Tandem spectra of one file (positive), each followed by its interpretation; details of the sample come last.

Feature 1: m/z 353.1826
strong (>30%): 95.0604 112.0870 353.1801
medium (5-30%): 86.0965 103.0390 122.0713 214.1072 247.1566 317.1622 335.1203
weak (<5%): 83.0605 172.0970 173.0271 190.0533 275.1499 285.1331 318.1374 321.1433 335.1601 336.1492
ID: Mass differences fit 2 H2O to 317.1622. Low-mass fragments fit 122.0713 C6H8N3+, 112.0870 C5H10N3+, 103.0390 C4H7O3+, 95.0604 C5H7N2+, 86.0965 C5H12N+. Formula: undetermined. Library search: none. tR 3.5 min.

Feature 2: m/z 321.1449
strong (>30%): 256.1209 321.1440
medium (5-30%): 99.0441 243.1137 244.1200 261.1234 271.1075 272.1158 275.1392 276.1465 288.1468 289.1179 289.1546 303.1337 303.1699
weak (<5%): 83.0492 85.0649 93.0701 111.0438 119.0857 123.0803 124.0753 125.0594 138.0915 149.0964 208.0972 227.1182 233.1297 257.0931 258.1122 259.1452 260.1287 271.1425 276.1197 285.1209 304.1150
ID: Mass differences fit H2O to 303.1337, CH4O to 289.1179, CH2O2 to 275.1392, C2H4O2 to 261.1234. Best ion formula, uncertain: C16H21N2O5+. A better scan would help confirm this. tR 3.6 min.
Chance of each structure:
  Pyriferine b, C=C1CCC(OC)C(=O)C1=C(O)C1(C)NC(=O)CCC(N)C(=O)O1 as [M+H-H2O]+: 30%
  CC1CCC2C(OC(=O)C23CCN=N3)C2(C)OC(=O)C=CC12O as [M+H]+: 5%
  other: 65%

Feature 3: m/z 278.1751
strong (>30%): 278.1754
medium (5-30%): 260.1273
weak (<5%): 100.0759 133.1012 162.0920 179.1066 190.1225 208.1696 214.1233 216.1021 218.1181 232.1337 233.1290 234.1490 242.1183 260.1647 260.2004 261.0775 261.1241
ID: Mass differences fit H2O to 260.1647, C2H6O to 232.1337. Main product ions: 260.1647 C16H22NO2+, 218.1181 C13H16NO2+, 208.1696 C13H22NO+, 162.0920 C10H12NO+, 133.1012 C10H13+, 100.0759 C5H10NO+. Ion formula C16H24NO3+; adduct and structure open. tR 3.6 min.

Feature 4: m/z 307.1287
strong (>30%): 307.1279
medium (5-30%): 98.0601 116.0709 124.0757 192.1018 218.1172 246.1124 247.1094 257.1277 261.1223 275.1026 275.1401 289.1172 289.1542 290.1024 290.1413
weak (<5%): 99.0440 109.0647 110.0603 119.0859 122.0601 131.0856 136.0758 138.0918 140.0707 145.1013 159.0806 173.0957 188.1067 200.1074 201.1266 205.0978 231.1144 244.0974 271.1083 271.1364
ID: Mass differences fit NH3 to 290.1024, H2O to 289.1172, CH4O to 275.1026, CH2O2 to 261.1223. Peaks explained: 275.1026 C14H15N2O4+, 261.1223 C14H17N2O3+, 218.1172 C13H16NO2+, 192.1018 C11H14NO2+, 124.0757 C7H10NO+, 98.0601 C5H8NO+. Best ion formula, uncertain: C15H19N2O5+. tR 3.6 min.
Chance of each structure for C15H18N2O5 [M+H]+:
  Carbobenzoxyglycyl-proline, O=C(NCC(=O)N1CCCC1C(=O)O)OCc1ccccc1: 15%
  other: 85%

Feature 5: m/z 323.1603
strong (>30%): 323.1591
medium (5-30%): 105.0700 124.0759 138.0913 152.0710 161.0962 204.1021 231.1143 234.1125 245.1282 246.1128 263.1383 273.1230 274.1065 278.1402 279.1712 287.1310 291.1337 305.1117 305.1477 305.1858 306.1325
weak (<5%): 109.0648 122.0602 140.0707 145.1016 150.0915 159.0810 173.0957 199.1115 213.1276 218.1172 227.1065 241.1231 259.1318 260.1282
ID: Mass differences fit CH4O to 291.1337, CO2 to 279.1712, C2H4O2 to 263.1383. Ion formula C16H23N2O5+; adduct and structure open. tR 3.7 min.

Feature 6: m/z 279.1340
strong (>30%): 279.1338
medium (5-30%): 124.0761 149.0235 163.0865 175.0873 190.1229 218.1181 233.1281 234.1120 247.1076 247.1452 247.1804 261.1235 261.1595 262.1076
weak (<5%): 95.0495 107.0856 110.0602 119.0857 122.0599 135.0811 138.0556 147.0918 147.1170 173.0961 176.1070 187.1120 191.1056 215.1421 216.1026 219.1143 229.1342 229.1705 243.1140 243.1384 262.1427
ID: Mass differences fit NH3 to 262.1076, H2O to 261.1235, CH4O to 247.1076, CH3NO to 234.1120. Best ion formula, uncertain: C14H19N2O4+. tR 3.7 min.

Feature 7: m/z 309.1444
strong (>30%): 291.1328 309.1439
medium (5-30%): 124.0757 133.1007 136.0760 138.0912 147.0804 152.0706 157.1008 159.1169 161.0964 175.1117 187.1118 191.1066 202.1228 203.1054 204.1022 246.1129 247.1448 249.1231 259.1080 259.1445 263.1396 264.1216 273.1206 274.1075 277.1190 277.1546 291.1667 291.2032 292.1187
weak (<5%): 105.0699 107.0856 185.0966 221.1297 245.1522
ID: Mass differences fit NH3 to 292.1187, H2O to 291.1328, CH4O to 277.1190, CH2O2 to 263.1396. Ion formula C15H21N2O5+; adduct and structure open. tR 3.7 min.

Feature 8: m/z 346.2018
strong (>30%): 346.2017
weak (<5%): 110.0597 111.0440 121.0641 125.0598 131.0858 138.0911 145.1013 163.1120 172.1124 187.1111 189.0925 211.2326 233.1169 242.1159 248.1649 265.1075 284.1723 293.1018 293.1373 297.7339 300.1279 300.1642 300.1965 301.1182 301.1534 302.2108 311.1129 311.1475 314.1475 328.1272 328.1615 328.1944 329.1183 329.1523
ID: Mass differences fit CO2 to 302.2108, CH2O2 to 300.1965. Low-mass fragments fit 163.1120 C11H15O+, 145.1013 C11H13+, 131.0858 C10H11+, 125.0598 C7H9O2+, 111.0440 C6H7O2+. Formula: undetermined. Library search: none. tR 3.7 min.

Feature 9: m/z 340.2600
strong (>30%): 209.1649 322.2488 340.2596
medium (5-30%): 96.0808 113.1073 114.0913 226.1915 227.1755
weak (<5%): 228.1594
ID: Mass differences fit H2O to 322.2488. Main product ions: 322.2488 C18H32N3O2+, 209.1649 C12H21N2O+. Likely O=C1CCCCCNC(=O)CCCCCNC(=O)CCCCCN1 (C18H33N3O3, [M+H]+). Likely class: Lactams. tR 3.8 min.
Chance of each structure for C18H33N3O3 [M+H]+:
  O=C1CCCCCNC(=O)CCCCCNC(=O)CCCCCN1: 75%
  other: 25%

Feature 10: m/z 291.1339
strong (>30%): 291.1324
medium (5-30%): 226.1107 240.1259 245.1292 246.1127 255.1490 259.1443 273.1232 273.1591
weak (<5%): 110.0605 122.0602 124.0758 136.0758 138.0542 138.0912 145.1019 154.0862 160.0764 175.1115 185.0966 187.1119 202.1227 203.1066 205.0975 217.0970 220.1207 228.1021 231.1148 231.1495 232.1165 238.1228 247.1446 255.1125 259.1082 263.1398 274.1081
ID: Mass differences fit NH3 to 274.1081, H2O to 273.1232, CH3NO to 246.1127, CH2O2 to 245.1292. Ion formula C15H19N2O4+; adduct and structure open. tR 3.8 min.

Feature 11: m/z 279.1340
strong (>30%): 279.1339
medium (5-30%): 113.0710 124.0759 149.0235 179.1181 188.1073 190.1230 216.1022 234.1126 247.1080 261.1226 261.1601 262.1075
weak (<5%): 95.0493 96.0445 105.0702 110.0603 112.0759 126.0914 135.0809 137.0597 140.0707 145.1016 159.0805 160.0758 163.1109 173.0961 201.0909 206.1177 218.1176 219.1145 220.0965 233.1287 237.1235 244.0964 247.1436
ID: Mass differences fit NH3 to 262.1075, H2O to 261.1226, CH4O to 247.1080, CH3NO to 234.1126. Main product ions: 261.1226 C14H17N2O3+, 216.1022 C13H14NO2+. Best ion formula, uncertain: C14H19N2O4+. tR 3.8 min.

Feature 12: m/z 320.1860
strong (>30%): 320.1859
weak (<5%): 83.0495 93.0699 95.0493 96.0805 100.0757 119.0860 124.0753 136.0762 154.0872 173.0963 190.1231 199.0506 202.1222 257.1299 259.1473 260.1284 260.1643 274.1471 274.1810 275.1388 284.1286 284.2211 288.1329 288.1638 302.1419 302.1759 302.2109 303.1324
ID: Mass differences fit H2O to 302.1759, CH2O2 to 274.1810, C2H4O2 to 260.1643. Assigned ions: 302.1759 C18H24NO3+, 274.1810 C17H24NO2+, 260.1643 C16H22NO2+, 260.1284 C15H18NO3+, 202.1222 C13H16NO+, 124.0753 C7H10NO+. Best ion formula, uncertain: C18H26NO4+. tR 3.8 min.
Chance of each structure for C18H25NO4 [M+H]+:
  CC(=O)OC1C(C)CC(=O)C23CCCN4CCCC42C(=O)CC13: 10%
  other: 90%

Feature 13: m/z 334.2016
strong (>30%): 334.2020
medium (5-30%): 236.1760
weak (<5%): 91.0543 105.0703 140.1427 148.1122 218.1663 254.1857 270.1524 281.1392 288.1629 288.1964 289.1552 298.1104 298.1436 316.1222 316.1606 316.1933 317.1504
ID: Mass differences fit CH2O2 to 288.1964. Ion formula C19H28NO4+; adduct and structure open. A better scan would help confirm this. tR 3.8 min.

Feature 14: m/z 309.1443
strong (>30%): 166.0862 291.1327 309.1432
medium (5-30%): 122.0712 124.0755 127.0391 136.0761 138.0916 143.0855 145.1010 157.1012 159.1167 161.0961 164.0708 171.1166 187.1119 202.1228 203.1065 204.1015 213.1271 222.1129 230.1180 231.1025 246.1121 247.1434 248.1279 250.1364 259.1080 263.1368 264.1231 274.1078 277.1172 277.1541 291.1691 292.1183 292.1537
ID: Mass differences fit NH3 to 292.1183, H2O to 291.1327, CH4O to 277.1172, CH3NO to 264.1231. Fragments: 292.1183 C15H18NO5+, 222.1129 C12H16NO3+, 166.0862 C9H12NO2+, 161.0961 C11H13O+, 138.0916 C8H12NO+, 124.0755 C7H10NO+. Ion formula C15H21N2O5+; adduct and structure open. tR 3.9 min.

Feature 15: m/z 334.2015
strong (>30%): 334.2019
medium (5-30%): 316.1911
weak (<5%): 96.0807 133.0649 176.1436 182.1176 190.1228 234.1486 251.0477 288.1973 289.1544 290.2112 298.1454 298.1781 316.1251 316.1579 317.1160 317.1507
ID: Mass differences fit H2O to 316.1911. C19H28NO4+; most likely C19H27NO4 as [M+H]+. No structure assigned. tR 4.0 min.

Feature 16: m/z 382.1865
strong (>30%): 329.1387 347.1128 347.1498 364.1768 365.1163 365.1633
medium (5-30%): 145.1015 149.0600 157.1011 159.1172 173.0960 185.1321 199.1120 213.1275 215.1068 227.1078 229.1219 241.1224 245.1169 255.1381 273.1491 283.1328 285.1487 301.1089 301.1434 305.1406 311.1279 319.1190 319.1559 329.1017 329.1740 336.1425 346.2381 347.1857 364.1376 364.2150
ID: Mass differences fit H2O to 364.1768, H2O + NH3 to 347.1498. Low-mass fragments fit 159.1172 C12H15+, 157.1011 C12H13+, 145.1015 C11H13+. Formula: undetermined. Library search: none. tR 4.1 min.

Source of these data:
Source given for the study: environmental samples
Acquired on: Q Exactive
Sample: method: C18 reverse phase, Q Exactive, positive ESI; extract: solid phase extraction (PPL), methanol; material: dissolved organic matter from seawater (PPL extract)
Title: Lab ETNP 2017 and 2018
Accession: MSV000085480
